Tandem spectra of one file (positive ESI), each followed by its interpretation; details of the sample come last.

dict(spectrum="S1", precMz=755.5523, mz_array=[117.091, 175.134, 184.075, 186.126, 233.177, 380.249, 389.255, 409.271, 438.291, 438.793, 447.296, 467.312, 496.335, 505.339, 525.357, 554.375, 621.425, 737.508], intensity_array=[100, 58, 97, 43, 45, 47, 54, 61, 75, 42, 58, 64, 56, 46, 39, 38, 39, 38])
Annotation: Fragments with one fitting formula: 117.091 C6H13O2+. No formula scored well. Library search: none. RT = 10.2 min

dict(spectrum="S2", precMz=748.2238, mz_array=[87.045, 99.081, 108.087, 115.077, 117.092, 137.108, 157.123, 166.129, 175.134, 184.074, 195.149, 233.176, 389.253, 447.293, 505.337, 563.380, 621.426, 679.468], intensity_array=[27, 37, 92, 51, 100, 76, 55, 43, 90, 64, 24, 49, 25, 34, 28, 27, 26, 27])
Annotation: Fragments with one fitting formula: 157.123 C9H17O2+, 137.108 C8H13N2+, 117.092 C6H13O2+, 99.081 C6H11O+, 87.045 C4H7O2+. No formula scored well. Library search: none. RT = 10.2 min

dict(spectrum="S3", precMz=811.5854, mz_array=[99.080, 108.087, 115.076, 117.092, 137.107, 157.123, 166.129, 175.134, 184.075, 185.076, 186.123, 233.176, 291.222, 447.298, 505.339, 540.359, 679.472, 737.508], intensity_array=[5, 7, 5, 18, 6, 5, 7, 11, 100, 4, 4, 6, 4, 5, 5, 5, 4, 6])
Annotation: Fragments with one fitting formula: 157.123 C9H17O2+, 137.107 C8H13N2+, 117.092 C6H13O2+, 115.076 C6H11O2+. No formula scored well. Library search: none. RT = 10.2 min

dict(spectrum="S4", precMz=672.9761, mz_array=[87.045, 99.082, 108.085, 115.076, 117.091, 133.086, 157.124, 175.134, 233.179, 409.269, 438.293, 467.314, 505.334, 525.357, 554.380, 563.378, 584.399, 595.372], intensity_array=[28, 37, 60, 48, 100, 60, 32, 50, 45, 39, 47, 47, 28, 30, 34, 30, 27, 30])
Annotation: Fragments with one fitting formula: 117.091 C6H13O2+, 115.076 C6H11O2+, 87.045 C4H7O2+. No formula scored well. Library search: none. RT = 10.3 min

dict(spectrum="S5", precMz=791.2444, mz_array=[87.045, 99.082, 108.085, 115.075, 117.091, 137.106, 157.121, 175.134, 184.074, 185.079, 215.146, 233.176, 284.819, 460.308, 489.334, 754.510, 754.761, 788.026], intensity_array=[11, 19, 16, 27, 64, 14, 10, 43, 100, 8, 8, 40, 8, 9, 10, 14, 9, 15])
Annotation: Fragments with one fitting formula: 87.045 C4H7O2+. No formula scored well. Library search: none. RT = 10.4 min

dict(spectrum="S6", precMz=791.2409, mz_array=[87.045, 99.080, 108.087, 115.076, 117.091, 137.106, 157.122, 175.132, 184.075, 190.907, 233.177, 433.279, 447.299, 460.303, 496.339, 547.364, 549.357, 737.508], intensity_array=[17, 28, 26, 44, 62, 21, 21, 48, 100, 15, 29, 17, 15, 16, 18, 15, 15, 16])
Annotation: Fragments with one fitting formula: 117.091 C6H13O2+, 115.076 C6H11O2+, 87.045 C4H7O2+. No formula scored well. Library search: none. RT = 10.5 min

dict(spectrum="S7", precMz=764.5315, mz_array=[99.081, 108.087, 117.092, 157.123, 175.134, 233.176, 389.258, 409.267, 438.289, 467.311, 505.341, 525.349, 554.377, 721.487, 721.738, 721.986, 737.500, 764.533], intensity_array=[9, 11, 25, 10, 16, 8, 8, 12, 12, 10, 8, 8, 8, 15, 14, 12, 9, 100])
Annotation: Fragments with one fitting formula: 157.123 C9H17O2+, 117.092 C6H13O2+, 99.081 C6H11O+. No formula scored well. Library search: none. RT = 10.5 min

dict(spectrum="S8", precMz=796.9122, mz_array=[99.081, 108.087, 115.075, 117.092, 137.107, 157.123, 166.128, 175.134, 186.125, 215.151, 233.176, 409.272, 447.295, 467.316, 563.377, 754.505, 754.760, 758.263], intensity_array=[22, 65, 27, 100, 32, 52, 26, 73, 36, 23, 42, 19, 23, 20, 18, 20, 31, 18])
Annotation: Fragments with one fitting formula: 137.107 C8H13N2+, 99.081 C6H11O+. No formula scored well. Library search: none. RT = 10.5 min

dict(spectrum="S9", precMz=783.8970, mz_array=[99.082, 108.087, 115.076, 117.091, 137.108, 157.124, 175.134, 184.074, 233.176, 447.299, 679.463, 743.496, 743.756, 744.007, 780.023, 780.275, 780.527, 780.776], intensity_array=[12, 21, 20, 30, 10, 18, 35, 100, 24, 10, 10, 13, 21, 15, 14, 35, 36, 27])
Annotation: Fragments with one fitting formula: 137.108 C8H13N2+, 117.091 C6H13O2+, 115.076 C6H11O2+. No formula scored well. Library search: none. RT = 10.6 min

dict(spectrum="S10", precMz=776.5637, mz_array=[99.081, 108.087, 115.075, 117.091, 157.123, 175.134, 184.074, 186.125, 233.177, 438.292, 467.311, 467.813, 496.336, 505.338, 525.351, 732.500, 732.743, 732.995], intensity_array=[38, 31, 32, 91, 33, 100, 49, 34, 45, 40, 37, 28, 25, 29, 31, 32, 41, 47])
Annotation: Ion formula probably C45H79NO7P+. A better scan would help confirm this. Confidence 0.70. RT = 10.6 min.
Assigned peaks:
99.081 C6H11O+
115.075 C6H11O2+
117.091 C6H13O2+
157.123 C9H17O2+
175.134 C9H19O3+
233.177 C15H23NO+•
467.311 C23H48O7P+
496.336 C24H51NO7P+
732.500 C42H71NO7P+

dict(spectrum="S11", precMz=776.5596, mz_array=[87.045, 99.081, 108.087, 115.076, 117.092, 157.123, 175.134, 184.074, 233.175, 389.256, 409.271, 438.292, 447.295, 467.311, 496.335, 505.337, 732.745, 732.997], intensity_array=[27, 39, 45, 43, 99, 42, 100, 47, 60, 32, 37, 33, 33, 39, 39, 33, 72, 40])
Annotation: Ion formula probably C45H79NO7P+. A better scan would help confirm this. Confidence 0.89. RT = 10.6 min.
Assigned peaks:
99.081 C6H11O+
115.076 C6H11O2+
117.092 C6H13O2+
157.123 C9H17O2+
175.134 C9H19O3+
184.074 C5H15NO4P+
233.175 C12H25O4+
389.256 C23H35NO4+•
496.335 C24H51NO7P+

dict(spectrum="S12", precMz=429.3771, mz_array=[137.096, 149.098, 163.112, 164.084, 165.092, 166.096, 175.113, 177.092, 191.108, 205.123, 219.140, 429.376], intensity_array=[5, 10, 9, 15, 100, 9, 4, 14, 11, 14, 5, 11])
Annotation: Ion C29H49O2+, likely [M+H]+ of C29H48O2; structure open. Class: Prenol lipids. Confidence 0.74. RT = 10.7 min.
Assigned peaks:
137.096 C9H13O+
163.112 C11H15O+
164.084 C10H12O2+•
165.092 C10H13O2+
191.108 C12H15O2+
205.123 C13H17O2+
429.376 C29H49O2+ (precursor)
Possible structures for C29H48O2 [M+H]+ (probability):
C=C(C)CCCC(C)CCCC(C)CCCC1(C)CCc2c(C)c(O)c(C)c(C)c2O1 0.30
C=C(C)C(CCC(C)CCCC(C)C)CCC1(C)CCc2c(C)c(O)c(C)c(C)c2O1 0.03
none of these 0.67

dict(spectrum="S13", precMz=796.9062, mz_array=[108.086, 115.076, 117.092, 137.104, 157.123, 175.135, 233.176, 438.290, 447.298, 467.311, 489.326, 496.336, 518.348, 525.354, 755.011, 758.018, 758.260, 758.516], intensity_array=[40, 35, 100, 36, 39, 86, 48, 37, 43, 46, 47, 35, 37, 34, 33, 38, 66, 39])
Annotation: Fragments with one fitting formula: 157.123 C9H17O2+, 117.092 C6H13O2+, 115.076 C6H11O2+. No formula scored well. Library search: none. RT = 10.7 min

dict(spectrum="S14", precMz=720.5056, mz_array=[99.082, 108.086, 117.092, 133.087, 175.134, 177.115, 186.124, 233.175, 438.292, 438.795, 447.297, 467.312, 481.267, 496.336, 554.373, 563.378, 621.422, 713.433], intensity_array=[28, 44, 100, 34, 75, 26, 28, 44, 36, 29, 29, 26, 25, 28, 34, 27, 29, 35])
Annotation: Fragments with one fitting formula: 117.092 C6H13O2+. No formula scored well. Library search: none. RT = 10.7 min

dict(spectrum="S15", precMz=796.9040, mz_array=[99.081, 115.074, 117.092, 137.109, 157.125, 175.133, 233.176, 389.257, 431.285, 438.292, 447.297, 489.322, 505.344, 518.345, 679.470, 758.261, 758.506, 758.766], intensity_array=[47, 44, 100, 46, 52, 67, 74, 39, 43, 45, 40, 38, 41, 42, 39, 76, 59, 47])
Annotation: Fragments with one fitting formula: 117.092 C6H13O2+, 99.081 C6H11O+. No formula scored well. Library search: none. RT = 10.7 min

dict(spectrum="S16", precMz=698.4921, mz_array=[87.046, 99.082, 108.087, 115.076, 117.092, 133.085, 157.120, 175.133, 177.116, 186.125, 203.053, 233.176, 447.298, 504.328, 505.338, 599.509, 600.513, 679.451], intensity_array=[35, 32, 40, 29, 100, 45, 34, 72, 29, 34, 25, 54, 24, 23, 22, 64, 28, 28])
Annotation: Fragments with one fitting formula: 117.092 C6H13O2+. No formula scored well. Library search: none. RT = 10.7 min

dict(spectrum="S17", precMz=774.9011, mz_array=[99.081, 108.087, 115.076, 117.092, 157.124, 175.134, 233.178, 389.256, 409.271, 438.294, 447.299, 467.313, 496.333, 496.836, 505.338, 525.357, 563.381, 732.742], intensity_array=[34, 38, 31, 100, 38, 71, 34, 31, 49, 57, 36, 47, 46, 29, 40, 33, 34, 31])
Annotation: Fragments with one fitting formula: 117.092 C6H13O2+, 99.081 C6H11O+. No formula scored well. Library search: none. RT = 10.7 min

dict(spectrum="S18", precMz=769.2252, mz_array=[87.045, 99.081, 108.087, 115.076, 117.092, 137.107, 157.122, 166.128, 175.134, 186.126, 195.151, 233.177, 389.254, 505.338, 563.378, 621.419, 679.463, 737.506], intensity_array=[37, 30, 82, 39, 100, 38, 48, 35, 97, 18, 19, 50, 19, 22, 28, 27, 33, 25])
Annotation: Fragments with one fitting formula: 137.107 C8H13N2+, 117.092 C6H13O2+, 115.076 C6H11O2+, 99.081 C6H11O+, 87.045 C4H7O2+. No formula scored well. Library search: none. RT = 10.8 min

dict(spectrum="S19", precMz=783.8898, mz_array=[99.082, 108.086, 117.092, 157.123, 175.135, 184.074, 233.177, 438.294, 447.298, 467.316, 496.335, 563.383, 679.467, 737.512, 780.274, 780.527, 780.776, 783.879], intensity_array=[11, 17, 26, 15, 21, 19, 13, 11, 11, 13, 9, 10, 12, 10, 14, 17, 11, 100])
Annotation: Fragments with one fitting formula: 157.123 C9H17O2+, 117.092 C6H13O2+. No formula scored well. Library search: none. RT = 10.8 min

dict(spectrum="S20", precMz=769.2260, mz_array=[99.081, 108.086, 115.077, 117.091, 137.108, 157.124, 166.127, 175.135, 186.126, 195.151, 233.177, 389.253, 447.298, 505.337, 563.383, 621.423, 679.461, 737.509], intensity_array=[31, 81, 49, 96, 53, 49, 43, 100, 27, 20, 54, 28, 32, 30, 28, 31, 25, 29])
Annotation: Fragments with one fitting formula: 137.108 C8H13N2+, 99.081 C6H11O+. No formula scored well. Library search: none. RT = 10.8 min

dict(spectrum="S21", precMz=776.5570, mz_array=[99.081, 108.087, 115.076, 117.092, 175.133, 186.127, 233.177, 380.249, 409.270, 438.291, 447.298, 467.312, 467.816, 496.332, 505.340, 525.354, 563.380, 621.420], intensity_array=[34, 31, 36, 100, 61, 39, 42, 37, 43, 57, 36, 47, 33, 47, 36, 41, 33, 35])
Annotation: Fragments with one fitting formula: 117.092 C6H13O2+, 115.076 C6H11O2+, 99.081 C6H11O+. No formula scored well. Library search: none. RT = 10.8 min

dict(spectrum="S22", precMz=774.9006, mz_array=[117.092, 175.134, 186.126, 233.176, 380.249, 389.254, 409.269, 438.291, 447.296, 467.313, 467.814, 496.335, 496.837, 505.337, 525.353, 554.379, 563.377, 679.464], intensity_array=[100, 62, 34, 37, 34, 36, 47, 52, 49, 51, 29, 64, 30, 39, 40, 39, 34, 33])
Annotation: No formula scored well. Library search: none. RT = 10.8 min

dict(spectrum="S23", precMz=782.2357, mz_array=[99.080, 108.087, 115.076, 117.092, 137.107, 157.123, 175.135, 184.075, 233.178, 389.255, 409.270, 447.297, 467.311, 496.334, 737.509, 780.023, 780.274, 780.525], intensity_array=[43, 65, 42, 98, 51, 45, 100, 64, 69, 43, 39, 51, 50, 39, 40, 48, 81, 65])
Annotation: Fragments with one fitting formula: 157.123 C9H17O2+, 137.107 C8H13N2+, 117.092 C6H13O2+, 115.076 C6H11O2+. No formula scored well. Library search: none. RT = 10.8 min

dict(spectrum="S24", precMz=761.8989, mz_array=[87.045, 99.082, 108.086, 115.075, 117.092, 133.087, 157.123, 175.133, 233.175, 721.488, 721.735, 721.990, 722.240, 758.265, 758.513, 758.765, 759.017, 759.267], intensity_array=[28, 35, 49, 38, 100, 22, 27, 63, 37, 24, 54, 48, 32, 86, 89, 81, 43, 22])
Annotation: Fragments with one fitting formula: 117.092 C6H13O2+, 87.045 C4H7O2+. No formula scored well. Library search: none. RT = 10.8 min

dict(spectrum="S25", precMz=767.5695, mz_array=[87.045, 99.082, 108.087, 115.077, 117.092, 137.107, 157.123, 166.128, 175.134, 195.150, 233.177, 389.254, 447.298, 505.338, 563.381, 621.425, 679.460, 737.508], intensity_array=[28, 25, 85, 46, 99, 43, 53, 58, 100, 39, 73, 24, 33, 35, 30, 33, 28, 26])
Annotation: Fragments with one fitting formula: 137.107 C8H13N2+, 87.045 C4H7O2+. No formula scored well. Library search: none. RT = 10.8 min

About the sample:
Source given for the study: food metagenome
MS platform: maXis
Extract: ethanol-water
Method: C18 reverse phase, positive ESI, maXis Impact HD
Material: food
Project: GFOP - Food - Plate1-26;28
Keywords: Food, Global FoodOmics, GFOP, Beverage
Accession: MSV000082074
